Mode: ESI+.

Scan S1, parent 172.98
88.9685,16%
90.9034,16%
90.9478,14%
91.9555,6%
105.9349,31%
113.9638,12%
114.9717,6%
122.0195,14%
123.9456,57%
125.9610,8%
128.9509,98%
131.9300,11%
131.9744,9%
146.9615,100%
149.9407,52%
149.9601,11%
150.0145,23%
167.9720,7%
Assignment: Reads as inorganic or metal-containing ion. Retention 0.8 min.

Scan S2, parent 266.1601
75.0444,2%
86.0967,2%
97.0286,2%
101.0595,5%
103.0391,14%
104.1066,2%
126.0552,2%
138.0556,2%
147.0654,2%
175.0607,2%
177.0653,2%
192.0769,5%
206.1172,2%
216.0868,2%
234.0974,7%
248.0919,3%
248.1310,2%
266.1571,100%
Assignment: Fragments with one fitting formula: 147.0654 C6H11O4+, 104.1066 C5H14NO+, 103.0391 C4H7O3+, 101.0595 C5H9O2+, 86.0967 C5H12N+, 75.0444 C3H7O2+. Retention 0.9 min.

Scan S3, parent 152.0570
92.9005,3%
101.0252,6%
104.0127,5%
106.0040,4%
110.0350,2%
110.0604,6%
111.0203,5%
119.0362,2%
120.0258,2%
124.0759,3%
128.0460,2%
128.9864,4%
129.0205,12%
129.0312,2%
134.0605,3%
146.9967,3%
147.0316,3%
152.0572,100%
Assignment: Fragments with one fitting formula: 110.0604 C6H8NO+, 110.0350 C4H4N3O+. Retention 0.9 min.

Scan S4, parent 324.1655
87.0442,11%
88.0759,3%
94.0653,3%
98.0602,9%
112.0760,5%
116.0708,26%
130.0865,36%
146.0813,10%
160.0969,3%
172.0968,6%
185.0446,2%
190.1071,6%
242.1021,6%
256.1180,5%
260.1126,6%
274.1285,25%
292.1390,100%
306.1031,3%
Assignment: Fragments with one fitting formula: 172.0968 C8H14NO3+, 146.0813 C6H12NO3+, 130.0865 C6H12NO2+, 116.0708 C5H10NO2+, 112.0760 C6H10NO+, 98.0602 C5H8NO+, 87.0442 C4H7O2+. Retention 0.9 min.

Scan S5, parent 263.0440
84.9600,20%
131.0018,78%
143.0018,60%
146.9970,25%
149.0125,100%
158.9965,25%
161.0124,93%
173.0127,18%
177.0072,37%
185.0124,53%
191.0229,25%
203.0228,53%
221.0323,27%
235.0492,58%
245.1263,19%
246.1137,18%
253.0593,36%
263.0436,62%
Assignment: Reads as metal adduct ion. Retention 0.9 min.

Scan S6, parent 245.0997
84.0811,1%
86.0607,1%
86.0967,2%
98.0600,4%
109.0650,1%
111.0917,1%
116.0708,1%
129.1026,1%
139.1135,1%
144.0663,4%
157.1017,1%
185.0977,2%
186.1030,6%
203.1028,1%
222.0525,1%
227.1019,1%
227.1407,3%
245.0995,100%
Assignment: Fragments with one fitting formula: 129.1026 C6H13N2O+, 116.0708 C5H10NO2+, 111.0917 C6H11N2+, 109.0650 C7H9O+, 98.0600 C5H8NO+, 86.0967 C5H12N+, 86.0607 C4H8NO+, 84.0811 C5H10N+. Retention 1.0 min.

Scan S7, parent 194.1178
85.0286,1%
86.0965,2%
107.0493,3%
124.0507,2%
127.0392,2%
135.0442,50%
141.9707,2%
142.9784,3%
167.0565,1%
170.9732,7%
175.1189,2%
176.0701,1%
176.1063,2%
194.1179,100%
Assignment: Fragments with one fitting formula: 107.0493 C7H7O+. Retention 1.0 min.

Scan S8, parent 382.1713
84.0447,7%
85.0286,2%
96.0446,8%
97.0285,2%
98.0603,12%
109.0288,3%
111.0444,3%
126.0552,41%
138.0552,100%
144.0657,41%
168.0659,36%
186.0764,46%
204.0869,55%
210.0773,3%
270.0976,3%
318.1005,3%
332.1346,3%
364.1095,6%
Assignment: Fragments with one fitting formula: 168.0659 C8H10NO3+, 144.0657 C6H10NO3+, 138.0552 C7H8NO2+, 126.0552 C6H8NO2+, 98.0603 C5H8NO+, 96.0446 C5H6NO+, 84.0447 C4H6NO+. Retention 1.1 min.

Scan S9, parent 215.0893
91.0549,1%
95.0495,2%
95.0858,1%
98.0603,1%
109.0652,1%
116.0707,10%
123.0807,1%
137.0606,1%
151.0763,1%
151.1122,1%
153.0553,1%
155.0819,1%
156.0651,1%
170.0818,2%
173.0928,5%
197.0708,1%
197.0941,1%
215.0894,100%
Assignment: Fragments with one fitting formula: 170.0818 C8H12NO3+, 155.0819 C7H11N2O2+, 98.0603 C5H8NO+, 91.0549 C7H7+. Retention 1.1 min.

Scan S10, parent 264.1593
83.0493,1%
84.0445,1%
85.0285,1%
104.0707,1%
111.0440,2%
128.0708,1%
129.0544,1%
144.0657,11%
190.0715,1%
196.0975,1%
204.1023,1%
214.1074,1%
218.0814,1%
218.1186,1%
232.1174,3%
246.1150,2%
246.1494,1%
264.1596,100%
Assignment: Fragments with one fitting formula: 144.0657 C6H10NO3+, 129.0544 C6H9O3+, 128.0708 C6H10NO2+, 111.0440 C6H7O2+, 104.0707 C4H10NO2+, 85.0285 C4H5O2+, 84.0445 C4H6NO+, 83.0493 C5H7O+. Retention 1.2 min.

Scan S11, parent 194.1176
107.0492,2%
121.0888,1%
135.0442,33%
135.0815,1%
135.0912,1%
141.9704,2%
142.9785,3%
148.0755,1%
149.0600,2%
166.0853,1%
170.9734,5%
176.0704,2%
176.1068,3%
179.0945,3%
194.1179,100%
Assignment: No confident match or formula. Retention 1.4 min.

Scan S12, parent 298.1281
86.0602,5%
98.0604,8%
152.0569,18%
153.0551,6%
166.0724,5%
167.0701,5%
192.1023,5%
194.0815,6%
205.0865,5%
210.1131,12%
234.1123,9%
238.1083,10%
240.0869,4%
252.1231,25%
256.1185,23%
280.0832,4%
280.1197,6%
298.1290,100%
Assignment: Fragments with one fitting formula: 166.0724 C6H8N5O+, 153.0551 C8H9O3+, 98.0604 C5H8NO+, 86.0602 C4H8NO+. Retention 1.4 min.

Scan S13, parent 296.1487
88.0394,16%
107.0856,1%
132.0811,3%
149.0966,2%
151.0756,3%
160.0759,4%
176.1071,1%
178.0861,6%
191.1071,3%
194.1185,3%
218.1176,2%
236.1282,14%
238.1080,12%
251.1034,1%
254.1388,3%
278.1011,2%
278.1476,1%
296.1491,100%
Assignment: Fragments with one fitting formula: 149.0966 C10H13O+, 132.0811 C9H10N+, 107.0856 C8H11+, 88.0394 C3H6NO2+. Retention 1.6 min.

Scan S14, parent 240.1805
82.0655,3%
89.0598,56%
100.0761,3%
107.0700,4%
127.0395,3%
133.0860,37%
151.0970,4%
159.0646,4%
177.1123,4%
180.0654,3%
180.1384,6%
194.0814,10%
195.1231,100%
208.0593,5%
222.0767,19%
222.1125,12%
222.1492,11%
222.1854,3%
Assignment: No annotation. Retention 1.7 min.

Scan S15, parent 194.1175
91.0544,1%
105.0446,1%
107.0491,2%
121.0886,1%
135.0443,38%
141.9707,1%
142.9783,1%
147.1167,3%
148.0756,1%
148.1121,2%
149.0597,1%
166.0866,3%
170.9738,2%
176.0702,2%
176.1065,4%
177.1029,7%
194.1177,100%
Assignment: Fragments with one fitting formula: 166.0866 C9H12NO2+, 147.1167 C11H15+, 107.0491 C7H7O+. Retention 1.9 min.

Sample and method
Source given for the study: environmental samples
Mass spectrometer: Q Exactive
Run details: method: C18 reverse phase, positive ESI, Q Exactive; latitude and longitude as deposited: 34.85 N, 121.52 W; extract: PPL solid-phase extraction, methanol elution; material: seawater dissolved organic matter
Project: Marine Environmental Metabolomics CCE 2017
